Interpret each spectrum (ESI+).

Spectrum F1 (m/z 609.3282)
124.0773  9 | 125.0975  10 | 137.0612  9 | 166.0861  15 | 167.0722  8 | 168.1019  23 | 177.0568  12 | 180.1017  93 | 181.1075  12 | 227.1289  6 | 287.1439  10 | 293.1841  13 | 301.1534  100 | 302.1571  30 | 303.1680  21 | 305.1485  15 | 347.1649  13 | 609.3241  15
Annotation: Tentative composition C33H45N4O7+. Likely class: Tetrapyrroles and derivatives. Estimated probability 0.69. RT = 3.9 min.
Possible structures for C33H44N4O7 [M+H]+ (probability): C=CC1=C(C)C(Cc2[nH]c(Cc3[nH]c(CC4NC(=O)C(C)C4CCO)c(C)c3CCC(=O)O)c(CCC(=O)O)c2C)NC1=O, p=19%; CCC1=C(C)C(O)(Cc2[nH]c(Cc3[nH]c(CC4NC(=O)C(C)=C4CC)c(C)c3CCC(=O)O)c(CCC(=O)O)c2C)NC1=O, p=4%; something else, p=77%

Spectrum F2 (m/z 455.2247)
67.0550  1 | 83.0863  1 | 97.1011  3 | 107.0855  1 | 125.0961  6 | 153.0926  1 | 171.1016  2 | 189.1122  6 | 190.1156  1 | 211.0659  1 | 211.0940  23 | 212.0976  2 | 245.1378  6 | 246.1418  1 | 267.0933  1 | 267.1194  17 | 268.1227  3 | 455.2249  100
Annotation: Tentative composition C21H36NaO9+. RT = 3.9 min

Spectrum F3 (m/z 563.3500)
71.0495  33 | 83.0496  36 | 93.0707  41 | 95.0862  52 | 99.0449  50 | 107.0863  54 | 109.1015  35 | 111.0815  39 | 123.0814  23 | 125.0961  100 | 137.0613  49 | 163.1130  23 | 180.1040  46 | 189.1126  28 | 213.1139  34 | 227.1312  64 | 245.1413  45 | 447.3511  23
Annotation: By mass alone: 111.0815 C7H11O+, 109.1015 C8H13+, 107.0863 C8H11+, 99.0449 C5H7O2+, 95.0862 C7H11+, 93.0707 C7H9+, 83.0496 C5H7O+, 71.0495 C4H7O+. RT = 3.9 min

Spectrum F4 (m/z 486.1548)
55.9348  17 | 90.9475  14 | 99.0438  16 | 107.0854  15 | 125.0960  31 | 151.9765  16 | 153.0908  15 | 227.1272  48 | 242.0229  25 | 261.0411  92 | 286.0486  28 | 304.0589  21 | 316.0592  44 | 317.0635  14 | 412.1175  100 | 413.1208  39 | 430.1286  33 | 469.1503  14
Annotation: Tentative formulas, best first: C28H24NO7+ (83% of fragment height). Top candidate: [M+H]+ of C28H23NO7. If C28H24NO7+: main product ions: 430.1286 C25H20NO6+, 412.1175 C25H18NO5+, 316.0592 C19H10NO4+, 304.0589 C18H10NO4+. RT = 3.9 min

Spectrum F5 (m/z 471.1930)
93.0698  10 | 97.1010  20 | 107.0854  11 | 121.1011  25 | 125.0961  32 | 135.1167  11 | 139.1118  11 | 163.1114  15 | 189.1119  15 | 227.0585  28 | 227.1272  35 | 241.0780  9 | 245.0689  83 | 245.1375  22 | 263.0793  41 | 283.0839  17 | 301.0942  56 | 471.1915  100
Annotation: By mass alone: 135.1167 C10H15+, 121.1011 C9H13+, 107.0854 C8H11+, 97.1010 C7H13+, 93.0698 C7H9+. RT = 3.9 min

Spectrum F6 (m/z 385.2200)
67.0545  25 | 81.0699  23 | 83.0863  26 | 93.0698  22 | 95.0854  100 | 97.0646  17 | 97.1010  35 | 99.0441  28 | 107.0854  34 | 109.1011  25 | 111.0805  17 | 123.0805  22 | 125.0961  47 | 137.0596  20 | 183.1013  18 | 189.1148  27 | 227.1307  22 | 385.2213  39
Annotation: Tentative composition C20H33O7+. Another ion of the same compound would help confirm this. Estimated probability 0.86. RT = 3.9 min

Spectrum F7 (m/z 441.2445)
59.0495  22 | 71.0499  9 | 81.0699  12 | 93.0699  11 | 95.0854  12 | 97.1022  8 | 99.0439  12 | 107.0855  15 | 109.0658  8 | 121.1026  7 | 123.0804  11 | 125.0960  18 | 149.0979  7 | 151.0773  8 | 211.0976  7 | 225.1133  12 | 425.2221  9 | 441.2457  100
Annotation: Tentative composition C23H37O8+. May be an in-source fragment. Estimated probability 0.64. RT = 4.0 min

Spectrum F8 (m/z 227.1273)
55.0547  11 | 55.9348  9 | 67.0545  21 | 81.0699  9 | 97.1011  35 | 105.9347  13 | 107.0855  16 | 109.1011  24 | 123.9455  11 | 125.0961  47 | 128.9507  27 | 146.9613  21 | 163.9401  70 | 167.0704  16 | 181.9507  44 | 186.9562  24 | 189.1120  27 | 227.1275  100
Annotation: Fragment formulas: 189.1120 C9H17O4+, 109.1011 C8H13+, 97.1011 C7H13+, 67.0545 C5H7+. Tentative composition C12H19O4+. May be an in-source fragment. Estimated probability 0.77. RT = 3.9 min

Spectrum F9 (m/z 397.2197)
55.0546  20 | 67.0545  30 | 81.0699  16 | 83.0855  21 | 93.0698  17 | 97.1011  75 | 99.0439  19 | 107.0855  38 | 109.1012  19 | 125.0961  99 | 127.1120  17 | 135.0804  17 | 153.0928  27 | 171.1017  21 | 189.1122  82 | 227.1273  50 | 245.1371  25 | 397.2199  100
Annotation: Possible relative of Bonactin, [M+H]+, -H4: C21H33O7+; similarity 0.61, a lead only. Tentative formulas, best first: C21H33O7+ (95% of fragment height). By mass alone: 109.1012 C8H13+, 107.0855 C8H11+, 97.1011 C7H13+, 93.0698 C7H9+, 83.0855 C6H11+, 81.0699 C6H9+, 67.0545 C5H7+, 55.0546 C4H7+. RT = 3.9 min

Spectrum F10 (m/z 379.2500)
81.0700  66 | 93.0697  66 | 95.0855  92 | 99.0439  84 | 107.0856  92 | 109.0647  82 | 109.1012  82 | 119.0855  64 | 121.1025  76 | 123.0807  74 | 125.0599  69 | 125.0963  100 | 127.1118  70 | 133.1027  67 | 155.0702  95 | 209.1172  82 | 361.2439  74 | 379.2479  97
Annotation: Main product ions: 209.1172 C12H17O3+, 155.0702 C8H11O3+, 109.1012 C8H13+, 107.0856 C8H11+, 99.0439 C5H7O2+, 95.0855 C7H11+. Ion C22H35O5+, likely [M+H]+ of C22H34O5; structure open. Estimated probability 0.81. RT = 4.0 min

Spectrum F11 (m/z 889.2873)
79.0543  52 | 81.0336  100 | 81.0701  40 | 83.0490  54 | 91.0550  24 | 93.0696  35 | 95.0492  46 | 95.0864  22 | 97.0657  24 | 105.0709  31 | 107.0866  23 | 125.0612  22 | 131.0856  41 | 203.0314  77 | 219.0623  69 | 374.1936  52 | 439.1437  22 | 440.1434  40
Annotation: Ion C44H50NaO18+, likely [M+Na]+ of C44H50O18; structure open. Another ion of the same compound would help confirm this. Estimated probability 0.72. RT = 3.9 min

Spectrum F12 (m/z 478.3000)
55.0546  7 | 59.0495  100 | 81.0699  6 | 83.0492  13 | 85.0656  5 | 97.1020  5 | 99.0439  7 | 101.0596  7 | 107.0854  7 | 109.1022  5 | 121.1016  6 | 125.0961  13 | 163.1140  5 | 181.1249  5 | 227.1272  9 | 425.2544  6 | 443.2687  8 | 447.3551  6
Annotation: Ion C23H44NO9+, likely [M+NH4]+ of C23H40O9; structure open. Estimated probability 0.86. RT = 3.9 min

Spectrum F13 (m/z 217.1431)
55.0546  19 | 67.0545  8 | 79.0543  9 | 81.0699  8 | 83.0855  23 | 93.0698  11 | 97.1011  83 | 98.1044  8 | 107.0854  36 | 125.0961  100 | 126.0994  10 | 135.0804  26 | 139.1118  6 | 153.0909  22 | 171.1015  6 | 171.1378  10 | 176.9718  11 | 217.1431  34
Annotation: Tentatively azelaic acid monoethyl ester, CCOC(=O)CCCCCCCC(=O)O (C11H20O4, [M+H]+). Estimated probability 0.54. RT = 3.9 min.
Possible structures for C11H20O4 [M+H]+ (probability): azelaic acid monoethyl ester, CCOC(=O)CCCCCCCC(=O)O, p=54%; Undecanedioic acid, O=C(O)CCCCCCCCCC(=O)O, p=3%; something else, p=43%

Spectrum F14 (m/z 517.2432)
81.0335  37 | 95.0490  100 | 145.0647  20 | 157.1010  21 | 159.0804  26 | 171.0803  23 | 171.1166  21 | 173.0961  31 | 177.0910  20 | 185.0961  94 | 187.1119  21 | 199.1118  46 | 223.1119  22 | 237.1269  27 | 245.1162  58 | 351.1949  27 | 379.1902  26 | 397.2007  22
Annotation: Ion C28H37O9+, likely [M+H]+ of C28H36O9; structure open. Estimated probability 0.81. RT = 3.9 min

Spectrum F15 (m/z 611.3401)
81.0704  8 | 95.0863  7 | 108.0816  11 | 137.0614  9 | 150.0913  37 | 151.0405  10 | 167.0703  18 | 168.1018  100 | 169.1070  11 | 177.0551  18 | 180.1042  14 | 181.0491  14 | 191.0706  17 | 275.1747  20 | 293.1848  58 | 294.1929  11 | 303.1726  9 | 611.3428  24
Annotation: Ion C33H47N4O7+, likely [M+H]+ of C33H46N4O7; structure open. A better scan would help confirm this. Estimated probability 0.75. RT = 3.9 min

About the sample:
Organism or sample type: Homo sapiens
Mass spectrometer: Q Exactive
Preparation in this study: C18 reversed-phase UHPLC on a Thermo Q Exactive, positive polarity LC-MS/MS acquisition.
Sample metadata: material: feces; method: C18 RP-UHPLC, positive mode, Q Exactive
Title: ONR HumanStudy
Accession: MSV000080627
